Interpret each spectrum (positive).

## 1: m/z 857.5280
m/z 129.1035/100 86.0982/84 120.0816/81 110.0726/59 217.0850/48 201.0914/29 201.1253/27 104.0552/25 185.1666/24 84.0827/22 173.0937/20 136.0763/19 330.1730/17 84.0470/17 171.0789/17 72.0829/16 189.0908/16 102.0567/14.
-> No confident formula. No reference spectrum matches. It comes off at 273 s.

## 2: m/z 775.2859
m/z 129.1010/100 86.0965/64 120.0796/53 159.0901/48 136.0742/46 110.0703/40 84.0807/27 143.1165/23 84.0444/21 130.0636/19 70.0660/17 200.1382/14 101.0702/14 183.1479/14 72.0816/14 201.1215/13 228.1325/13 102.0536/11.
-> Fragments with one fitting formula: 159.0901 C10H11N2+, 102.0536 C4H8NO2+, 101.0702 C4H9N2O+, 86.0965 C5H12N+, 84.0807 C5H10N+, 84.0444 C4H6NO+. Often a marker: 159.0901 (tryptophan immonium), 86.0965 (leucine or isoleucine immonium), 84.0807 (lysine or pipecolate immonium); isomers are possible. No confident formula. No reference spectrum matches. It comes off at 289 s.

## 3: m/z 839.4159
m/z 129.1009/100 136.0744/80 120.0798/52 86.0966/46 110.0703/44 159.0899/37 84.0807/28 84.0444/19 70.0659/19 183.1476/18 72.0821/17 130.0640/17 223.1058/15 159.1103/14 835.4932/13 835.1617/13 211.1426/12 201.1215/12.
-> Fragments with one fitting formula: 130.0640 C9H8N+, 86.0966 C5H12N+, 84.0807 C5H10N+, 84.0444 C4H6NO+, 70.0659 C4H8N+. Often a marker: 130.0640 (indole methylene), 86.0966 (leucine or isoleucine immonium), 84.0807 (lysine or pipecolate immonium); isomers are possible. No confident formula. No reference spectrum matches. It comes off at 286 s.

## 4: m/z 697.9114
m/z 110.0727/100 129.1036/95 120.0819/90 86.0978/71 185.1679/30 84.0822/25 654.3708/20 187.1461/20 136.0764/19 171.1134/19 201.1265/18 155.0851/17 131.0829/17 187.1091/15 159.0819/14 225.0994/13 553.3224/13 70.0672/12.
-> Fragments with one fitting formula: 155.0851 C12H11+. No confident formula. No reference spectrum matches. It comes off at 275 s.

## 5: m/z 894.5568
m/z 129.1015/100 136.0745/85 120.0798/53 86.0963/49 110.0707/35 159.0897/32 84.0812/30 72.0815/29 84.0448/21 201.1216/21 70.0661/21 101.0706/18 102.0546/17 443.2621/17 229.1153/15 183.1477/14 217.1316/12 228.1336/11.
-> Fragments with one fitting formula: 102.0546 C4H8NO2+, 101.0706 C4H9N2O+, 86.0963 C5H12N+, 84.0812 C5H10N+, 84.0448 C4H6NO+, 72.0815 C4H10N+. Often a marker: 86.0963 (leucine or isoleucine immonium), 84.0812 (lysine or pipecolate immonium), 84.0448 (glutamate or glutamine fragment); isomers are possible. No confident formula. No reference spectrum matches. It comes off at 281 s.

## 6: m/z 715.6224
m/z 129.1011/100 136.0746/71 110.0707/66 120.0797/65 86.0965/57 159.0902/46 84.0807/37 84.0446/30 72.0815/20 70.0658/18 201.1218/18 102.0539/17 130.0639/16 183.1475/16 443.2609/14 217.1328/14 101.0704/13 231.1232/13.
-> Fragments with one fitting formula: 159.0902 C10H11N2+, 130.0639 C9H8N+, 102.0539 C4H8NO2+, 86.0965 C5H12N+, 84.0807 C5H10N+, 84.0446 C4H6NO+, 72.0815 C4H10N+, 70.0658 C4H8N+. Often a marker: 159.0902 (tryptophan immonium), 130.0639 (indole methylene), 86.0965 (leucine or isoleucine immonium); isomers are possible. No confident formula. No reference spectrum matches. It comes off at 281 s.

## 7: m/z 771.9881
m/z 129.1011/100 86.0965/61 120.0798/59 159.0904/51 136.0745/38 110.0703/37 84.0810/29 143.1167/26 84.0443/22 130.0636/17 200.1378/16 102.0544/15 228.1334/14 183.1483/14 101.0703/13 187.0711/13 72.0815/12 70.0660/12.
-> Fragments with one fitting formula: 102.0544 C4H8NO2+, 101.0703 C4H9N2O+, 86.0965 C5H12N+, 84.0810 C5H10N+, 84.0443 C4H6NO+, 72.0815 C4H10N+. Often a marker: 86.0965 (leucine or isoleucine immonium), 84.0810 (lysine or pipecolate immonium), 84.0443 (glutamate or glutamine fragment); isomers are possible. No confident formula. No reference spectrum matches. It comes off at 288 s.

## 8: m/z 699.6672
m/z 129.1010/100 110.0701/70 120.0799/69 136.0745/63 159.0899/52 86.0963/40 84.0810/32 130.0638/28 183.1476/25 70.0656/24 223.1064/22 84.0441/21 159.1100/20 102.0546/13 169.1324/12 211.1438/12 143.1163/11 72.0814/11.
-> Fragments with one fitting formula: 130.0638 C9H8N+, 102.0546 C4H8NO2+, 86.0963 C5H12N+, 84.0810 C5H10N+, 84.0441 C4H6NO+, 72.0814 C4H10N+, 70.0656 C4H8N+. Often a marker: 130.0638 (indole methylene), 86.0963 (leucine or isoleucine immonium), 84.0810 (lysine or pipecolate immonium); isomers are possible. No confident formula. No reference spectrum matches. It comes off at 284 s.

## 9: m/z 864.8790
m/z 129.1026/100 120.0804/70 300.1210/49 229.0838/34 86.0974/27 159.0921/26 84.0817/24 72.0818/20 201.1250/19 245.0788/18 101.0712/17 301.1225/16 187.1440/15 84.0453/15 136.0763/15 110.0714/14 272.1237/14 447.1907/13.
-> Fragments with one fitting formula: 101.0712 C4H9N2O+. No confident formula. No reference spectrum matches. It comes off at 258 s.

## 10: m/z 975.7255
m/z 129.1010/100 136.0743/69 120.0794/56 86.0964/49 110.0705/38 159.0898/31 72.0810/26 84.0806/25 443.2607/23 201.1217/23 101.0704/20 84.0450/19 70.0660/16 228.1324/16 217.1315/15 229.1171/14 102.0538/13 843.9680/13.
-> Fragments with one fitting formula: 102.0538 C4H8NO2+, 101.0704 C4H9N2O+, 86.0964 C5H12N+, 84.0806 C5H10N+, 84.0450 C4H6NO+, 72.0810 C4H10N+. Often a marker: 86.0964 (leucine or isoleucine immonium), 84.0806 (lysine or pipecolate immonium), 84.0450 (glutamate or glutamine fragment); isomers are possible. No confident formula. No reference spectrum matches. It comes off at 281 s.

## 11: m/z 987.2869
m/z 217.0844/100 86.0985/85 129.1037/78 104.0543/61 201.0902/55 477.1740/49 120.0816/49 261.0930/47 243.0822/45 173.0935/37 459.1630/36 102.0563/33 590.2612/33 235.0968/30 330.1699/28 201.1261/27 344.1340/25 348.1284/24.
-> No confident formula. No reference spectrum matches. It comes off at 271 s.

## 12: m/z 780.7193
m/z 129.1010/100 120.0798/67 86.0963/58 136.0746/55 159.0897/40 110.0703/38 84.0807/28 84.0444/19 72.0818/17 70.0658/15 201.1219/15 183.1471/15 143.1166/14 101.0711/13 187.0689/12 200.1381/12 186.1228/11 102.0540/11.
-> Fragments with one fitting formula: 102.0540 C4H8NO2+, 101.0711 C4H9N2O+, 86.0963 C5H12N+, 84.0807 C5H10N+, 84.0444 C4H6NO+, 70.0658 C4H8N+. Often a marker: 86.0963 (leucine or isoleucine immonium), 84.0807 (lysine or pipecolate immonium), 84.0444 (glutamate or glutamine fragment); isomers are possible. No confident formula. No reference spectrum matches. It comes off at 288 s.

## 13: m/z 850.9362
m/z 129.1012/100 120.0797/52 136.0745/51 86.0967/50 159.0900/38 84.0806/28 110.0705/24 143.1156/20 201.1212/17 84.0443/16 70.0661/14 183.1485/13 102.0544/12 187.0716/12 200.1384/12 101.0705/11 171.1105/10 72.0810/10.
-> Fragments with one fitting formula: 102.0544 C4H8NO2+, 101.0705 C4H9N2O+, 86.0967 C5H12N+, 84.0806 C5H10N+, 84.0443 C4H6NO+, 72.0810 C4H10N+. Often a marker: 86.0967 (leucine or isoleucine immonium), 84.0806 (lysine or pipecolate immonium), 84.0443 (glutamate or glutamine fragment); isomers are possible. No confident formula. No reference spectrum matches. It comes off at 291 s.

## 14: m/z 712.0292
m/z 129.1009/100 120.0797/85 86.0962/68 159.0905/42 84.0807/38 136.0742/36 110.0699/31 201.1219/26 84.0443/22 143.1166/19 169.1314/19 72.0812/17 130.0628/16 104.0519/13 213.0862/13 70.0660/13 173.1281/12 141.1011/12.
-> Fragments with one fitting formula: 86.0962 C5H12N+, 84.0807 C5H10N+, 84.0443 C4H6NO+, 72.0812 C4H10N+. Often a marker: 86.0962 (leucine or isoleucine immonium), 84.0807 (lysine or pipecolate immonium), 84.0443 (glutamate or glutamine fragment); isomers are possible. No confident formula. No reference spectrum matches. It comes off at 296 s.

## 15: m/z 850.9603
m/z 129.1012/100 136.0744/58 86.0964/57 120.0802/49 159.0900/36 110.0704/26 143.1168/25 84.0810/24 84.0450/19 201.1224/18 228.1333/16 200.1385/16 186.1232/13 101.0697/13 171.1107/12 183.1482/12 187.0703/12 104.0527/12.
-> Fragments with one fitting formula: 101.0697 C4H9N2O+, 86.0964 C5H12N+, 84.0810 C5H10N+, 84.0450 C4H6NO+. Often a marker: 86.0964 (leucine or isoleucine immonium), 84.0810 (lysine or pipecolate immonium), 84.0450 (glutamate or glutamine fragment); isomers are possible. No confident formula. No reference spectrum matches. It comes off at 289 s.

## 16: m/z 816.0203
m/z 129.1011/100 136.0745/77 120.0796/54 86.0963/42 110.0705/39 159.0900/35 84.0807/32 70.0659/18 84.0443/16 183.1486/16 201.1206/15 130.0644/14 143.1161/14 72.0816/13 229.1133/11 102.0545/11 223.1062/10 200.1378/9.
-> Fragments with one fitting formula: 130.0644 C9H8N+, 102.0545 C4H8NO2+, 86.0963 C5H12N+, 84.0807 C5H10N+, 84.0443 C4H6NO+, 70.0659 C4H8N+. Often a marker: 86.0963 (leucine or isoleucine immonium), 84.0807 (lysine or pipecolate immonium), 84.0443 (glutamate or glutamine fragment); isomers are possible. No confident formula. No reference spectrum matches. It comes off at 286 s.

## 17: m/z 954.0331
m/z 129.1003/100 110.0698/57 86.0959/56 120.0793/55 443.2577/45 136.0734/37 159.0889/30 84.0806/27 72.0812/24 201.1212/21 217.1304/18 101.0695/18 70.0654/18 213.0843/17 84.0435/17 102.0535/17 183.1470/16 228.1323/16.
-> Fragments with one fitting formula: 102.0535 C4H8NO2+, 101.0695 C4H9N2O+, 86.0959 C5H12N+, 84.0806 C5H10N+, 84.0435 C4H6NO+, 72.0812 C4H10N+, 70.0654 C4H8N+. Often a marker: 86.0959 (leucine or isoleucine immonium), 84.0806 (lysine or pipecolate immonium), 84.0435 (glutamate or glutamine fragment); isomers are possible. No confident formula. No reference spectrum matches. It comes off at 280 s.

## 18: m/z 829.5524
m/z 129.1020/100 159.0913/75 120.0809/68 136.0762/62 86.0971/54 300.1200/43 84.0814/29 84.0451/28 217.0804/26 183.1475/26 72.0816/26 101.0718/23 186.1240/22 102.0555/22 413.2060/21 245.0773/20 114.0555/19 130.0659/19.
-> Fragments with one fitting formula: 84.0814 C5H10N+. Often a marker: 84.0814 (lysine or pipecolate immonium); isomers are possible. No confident formula. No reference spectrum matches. It comes off at 257 s.

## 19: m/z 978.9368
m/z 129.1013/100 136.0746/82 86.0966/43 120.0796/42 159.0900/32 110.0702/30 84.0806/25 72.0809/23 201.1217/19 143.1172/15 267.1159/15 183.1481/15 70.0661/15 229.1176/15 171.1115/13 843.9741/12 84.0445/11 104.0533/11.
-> Fragments with one fitting formula: 86.0966 C5H12N+, 84.0806 C5H10N+, 84.0445 C4H6NO+, 72.0809 C4H10N+. Often a marker: 86.0966 (leucine or isoleucine immonium), 84.0806 (lysine or pipecolate immonium); isomers are possible. No confident formula. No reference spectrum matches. It comes off at 288 s.

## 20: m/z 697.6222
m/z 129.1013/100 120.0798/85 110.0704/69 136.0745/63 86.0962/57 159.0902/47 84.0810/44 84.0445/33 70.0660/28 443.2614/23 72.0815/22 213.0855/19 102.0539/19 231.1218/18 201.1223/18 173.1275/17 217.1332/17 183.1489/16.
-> Fragments with one fitting formula: 159.0902 C10H11N2+, 102.0539 C4H8NO2+, 86.0962 C5H12N+, 84.0810 C5H10N+, 84.0445 C4H6NO+, 72.0815 C4H10N+. Often a marker: 159.0902 (tryptophan immonium), 86.0962 (leucine or isoleucine immonium), 84.0810 (lysine or pipecolate immonium); isomers are possible. No confident formula. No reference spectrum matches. It comes off at 278 s.

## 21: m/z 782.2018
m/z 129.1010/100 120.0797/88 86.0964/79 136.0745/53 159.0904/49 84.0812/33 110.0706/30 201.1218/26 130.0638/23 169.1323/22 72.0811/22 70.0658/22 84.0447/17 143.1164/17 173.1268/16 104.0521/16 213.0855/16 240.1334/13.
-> Fragments with one fitting formula: 130.0638 C9H8N+, 86.0964 C5H12N+, 84.0812 C5H10N+, 84.0447 C4H6NO+, 72.0811 C4H10N+, 70.0658 C4H8N+. Often a marker: 130.0638 (indole methylene), 86.0964 (leucine or isoleucine immonium), 84.0812 (lysine or pipecolate immonium); isomers are possible. No confident formula. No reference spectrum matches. It comes off at 295 s.

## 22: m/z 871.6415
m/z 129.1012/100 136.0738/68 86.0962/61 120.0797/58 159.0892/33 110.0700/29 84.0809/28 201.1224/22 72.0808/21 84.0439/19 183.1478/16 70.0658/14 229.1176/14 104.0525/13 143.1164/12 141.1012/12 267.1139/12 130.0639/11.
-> Fragments with one fitting formula: 130.0639 C9H8N+, 86.0962 C5H12N+, 84.0809 C5H10N+, 84.0439 C4H6NO+, 72.0808 C4H10N+, 70.0658 C4H8N+. Often a marker: 86.0962 (leucine or isoleucine immonium), 84.0809 (lysine or pipecolate immonium), 84.0439 (glutamate or glutamine fragment); isomers are possible. No confident formula. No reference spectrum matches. It comes off at 291 s.

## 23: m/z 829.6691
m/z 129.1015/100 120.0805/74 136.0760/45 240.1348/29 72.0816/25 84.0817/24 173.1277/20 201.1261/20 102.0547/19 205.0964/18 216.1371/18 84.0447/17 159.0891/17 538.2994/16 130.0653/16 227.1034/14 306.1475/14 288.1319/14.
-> Fragments with one fitting formula: 130.0653 C9H8N+, 102.0547 C4H8NO2+, 84.0447 C4H6NO+. Often a marker: 130.0653 (indole methylene), 84.0447 (glutamate or glutamine fragment); isomers are possible. No confident formula. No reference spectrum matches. It comes off at 250 s.

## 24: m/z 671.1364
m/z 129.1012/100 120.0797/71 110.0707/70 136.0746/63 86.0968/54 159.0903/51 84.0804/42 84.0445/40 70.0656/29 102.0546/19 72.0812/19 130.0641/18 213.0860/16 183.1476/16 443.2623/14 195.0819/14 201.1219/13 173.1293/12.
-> Fragments with one fitting formula: 130.0641 C9H8N+, 102.0546 C4H8NO2+, 86.0968 C5H12N+, 84.0804 C5H10N+, 84.0445 C4H6NO+, 72.0812 C4H10N+, 70.0656 C4H8N+. Often a marker: 130.0641 (indole methylene), 86.0968 (leucine or isoleucine immonium), 84.0804 (lysine or pipecolate immonium); isomers are possible. No confident formula. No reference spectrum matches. It comes off at 282 s.

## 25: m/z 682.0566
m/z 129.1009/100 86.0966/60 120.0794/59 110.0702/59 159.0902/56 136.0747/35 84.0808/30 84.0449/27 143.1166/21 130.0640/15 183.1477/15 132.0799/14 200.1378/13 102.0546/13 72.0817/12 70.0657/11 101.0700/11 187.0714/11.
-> Fragments with one fitting formula: 159.0902 C10H11N2+, 132.0799 C9H10N+, 130.0640 C9H8N+, 102.0546 C4H8NO2+, 86.0966 C5H12N+, 84.0808 C5H10N+, 84.0449 C4H6NO+, 70.0657 C4H8N+. Often a marker: 159.0902 (tryptophan immonium), 130.0640 (indole methylene), 86.0966 (leucine or isoleucine immonium); isomers are possible. No confident formula. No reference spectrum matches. It comes off at 286 s.

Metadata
Source: Rattus sp.
Mass spectrometer: maXis
Preparation in this study: C18 reversed-phase UHPLC with Bruker maXis Impact, positive polarity LC-MS/MS.
Material: pelvic floor muscle
Extract: dilution 1X
Study: Rat Pelvic Floor Muscles Test Dataset Upload 2
MassIVE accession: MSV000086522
